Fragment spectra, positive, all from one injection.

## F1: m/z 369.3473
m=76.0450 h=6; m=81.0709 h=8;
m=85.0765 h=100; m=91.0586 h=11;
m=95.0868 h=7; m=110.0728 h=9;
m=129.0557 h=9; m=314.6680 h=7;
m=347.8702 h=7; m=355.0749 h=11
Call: C22H45N2O2+; most likely C22H44N2O2 as [M+H]+. No structure assigned. Eluted at 6.4 min.
Possible structures for C22H44N2O2 [M+H]+ (probability): CCCCCCCCCCCCCCCCCC(=O)NCCCC(N)=O (in silico): 0.12; none of these: 0.88
Peak formulas, by exact mass: 81.0709: C6H9+; 85.0765: C4H9N2+; 95.0868: C7H11+

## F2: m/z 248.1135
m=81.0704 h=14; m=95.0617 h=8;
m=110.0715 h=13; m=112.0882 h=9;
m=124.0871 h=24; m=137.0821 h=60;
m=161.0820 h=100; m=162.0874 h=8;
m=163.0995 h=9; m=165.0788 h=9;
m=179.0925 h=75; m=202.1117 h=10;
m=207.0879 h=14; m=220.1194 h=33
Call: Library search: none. No confident formula. Precursor loses CO to 220.1194. By mass alone: 124.0871 C6H10N3+, 110.0715 C5H8N3+, 81.0704 C6H9+. Eluted at 6.5 min.

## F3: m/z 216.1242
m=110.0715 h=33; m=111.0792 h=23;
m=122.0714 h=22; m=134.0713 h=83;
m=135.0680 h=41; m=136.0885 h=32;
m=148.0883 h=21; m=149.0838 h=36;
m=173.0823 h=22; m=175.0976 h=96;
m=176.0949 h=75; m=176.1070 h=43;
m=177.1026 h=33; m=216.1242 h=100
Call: Tentative composition C11H14N5+. The call may need more than this one scan. Eluted at 6.5 min.
Peak formulas, by exact mass: 110.0715: C5H8N3+; 122.0714: C6H8N3+; 134.0713: C7H8N3+; 135.0680: C6H7N4+; 136.0885: C7H10N3+; 148.0883: C8H10N3+; 173.0823: C9H9N4+; 175.0976: C9H11N4+; 176.1070: C9H12N4+•; 177.1026: C8H11N5+•; 216.1242: C11H14N5+ (precursor)

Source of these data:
Source given for the study: drinking fountain
Instrument: Q Exactive
Preparation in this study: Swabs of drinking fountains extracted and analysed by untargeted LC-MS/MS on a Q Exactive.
Material: drinking fountain swab
Setting: public drinking fountain
Dataset: Wide MS Course Human Habitat Group 5
Keywords: Metabolomics, Meta-metabolimcs
Repository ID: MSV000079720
